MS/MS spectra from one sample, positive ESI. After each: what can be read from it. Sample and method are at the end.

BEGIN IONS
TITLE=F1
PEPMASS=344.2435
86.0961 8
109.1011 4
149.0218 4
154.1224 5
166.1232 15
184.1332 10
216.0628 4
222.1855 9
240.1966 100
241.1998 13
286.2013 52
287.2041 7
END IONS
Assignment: Tentative composition C18H34NO5+. (p = 0.79). Retention time: 4.1 min.
Assigned peaks: 86.0961 C5H12N+ | 109.1011 C8H13+ | 154.1224 C9H16NO+ | 166.1232 C10H16NO+ | 184.1332 C10H18NO2+ | 222.1855 C14H24NO+ | 240.1966 C14H26NO2+ | 286.2013 C15H28NO4+ (C3H6O lost)

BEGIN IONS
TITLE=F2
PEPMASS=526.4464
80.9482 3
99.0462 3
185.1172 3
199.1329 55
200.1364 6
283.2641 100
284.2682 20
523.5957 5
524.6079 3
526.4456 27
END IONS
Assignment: Tentative formulas, best first: C31H60NO5+ 0.48. Retention time: 8.5 min.

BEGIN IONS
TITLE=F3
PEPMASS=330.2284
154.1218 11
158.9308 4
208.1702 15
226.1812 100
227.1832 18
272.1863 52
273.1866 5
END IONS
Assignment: Tentative composition C17H32NO5+. (p = 0.84). Retention time: 3.8 min.
Assigned peaks: 208.1702 C13H22NO+ | 226.1812 C13H24NO2+ | 272.1863 C14H26NO4+ (C3H6O lost)

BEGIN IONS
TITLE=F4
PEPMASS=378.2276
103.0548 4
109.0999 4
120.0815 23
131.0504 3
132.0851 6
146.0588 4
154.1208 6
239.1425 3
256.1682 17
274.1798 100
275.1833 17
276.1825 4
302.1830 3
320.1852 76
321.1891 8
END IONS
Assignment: Likely formula C21H31NO5 ([M+H]+, ion C21H32NO5+). (p = 0.85). Retention time: 4.4 min.
Assigned peaks: 103.0548 C8H7+ | 120.0815 C8H10N+ | 274.1798 C17H24NO2+ | 320.1852 C18H26NO4+ (C3H6O lost)

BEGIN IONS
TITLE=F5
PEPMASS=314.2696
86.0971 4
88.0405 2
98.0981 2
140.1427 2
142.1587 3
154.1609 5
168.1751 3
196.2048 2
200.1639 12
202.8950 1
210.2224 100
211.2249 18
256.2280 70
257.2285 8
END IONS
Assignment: Tentative composition C18H36NO3+. (p = 0.74). Retention time: 5.5 min.
Assigned peaks: 86.0971 C5H12N+ | 210.2224 C14H28N+ | 256.2280 C15H30NO2+ (C3H6O lost)

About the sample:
Sample origin: Homo sapiens
Mass spectrometer: maXis
Preparation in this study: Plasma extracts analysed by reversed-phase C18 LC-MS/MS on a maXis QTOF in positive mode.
Material: blood plasma
Method: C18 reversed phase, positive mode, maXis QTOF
Study: ONR - Human-Plasma - QTOF
Tags: human, plasma
Accession: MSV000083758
